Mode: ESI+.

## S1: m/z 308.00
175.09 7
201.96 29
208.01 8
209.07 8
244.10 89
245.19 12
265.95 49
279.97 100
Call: Likely inorganic or metal-containing ion. (p = 0.80). tR 200 s. CE 35.

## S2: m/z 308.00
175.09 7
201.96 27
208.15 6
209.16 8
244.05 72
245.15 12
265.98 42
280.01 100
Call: Likely inorganic or metal-containing ion. This scan alone may not settle the call. (p = 0.78). tR 202 s. CE 35.

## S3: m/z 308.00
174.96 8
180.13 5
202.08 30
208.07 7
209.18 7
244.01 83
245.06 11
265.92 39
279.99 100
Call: Likely inorganic or metal-containing ion. This scan alone may not settle the call. (p = 0.78). tR 199 s. CE 35.

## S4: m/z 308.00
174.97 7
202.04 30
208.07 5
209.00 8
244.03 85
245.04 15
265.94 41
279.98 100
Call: Likely inorganic or metal-containing ion. This scan alone may not settle the call. (p = 0.78). tR 203 s. CE 35.

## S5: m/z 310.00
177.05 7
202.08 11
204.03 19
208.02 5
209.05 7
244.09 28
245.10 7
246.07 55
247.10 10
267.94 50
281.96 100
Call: Likely inorganic or metal-containing ion. This scan alone may not settle the call. (p = 0.78). tR 201 s. CE 35.

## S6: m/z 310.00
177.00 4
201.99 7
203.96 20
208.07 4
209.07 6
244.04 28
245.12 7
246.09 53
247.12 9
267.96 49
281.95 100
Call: Likely inorganic or metal-containing ion. This scan alone may not settle the call. (p = 0.78). tR 204 s. CE 35.

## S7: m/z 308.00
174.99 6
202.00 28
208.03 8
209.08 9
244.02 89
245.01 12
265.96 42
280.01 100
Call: Likely inorganic or metal-containing ion. This scan alone may not settle the call. (p = 0.78). tR 205 s. CE 35.

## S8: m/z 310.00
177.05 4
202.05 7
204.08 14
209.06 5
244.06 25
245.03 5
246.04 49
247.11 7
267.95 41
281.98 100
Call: Likely inorganic or metal-containing ion. This scan alone may not settle the call. (p = 0.78). tR 199 s. CE 35.

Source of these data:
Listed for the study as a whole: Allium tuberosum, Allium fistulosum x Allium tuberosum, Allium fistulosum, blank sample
MS platform: LTQ-FT (Thermo Fisher Scientific)
Sample metadata: tissue: leaf; organism: Allium fistulosum; cultivar: Nissatonegi
Data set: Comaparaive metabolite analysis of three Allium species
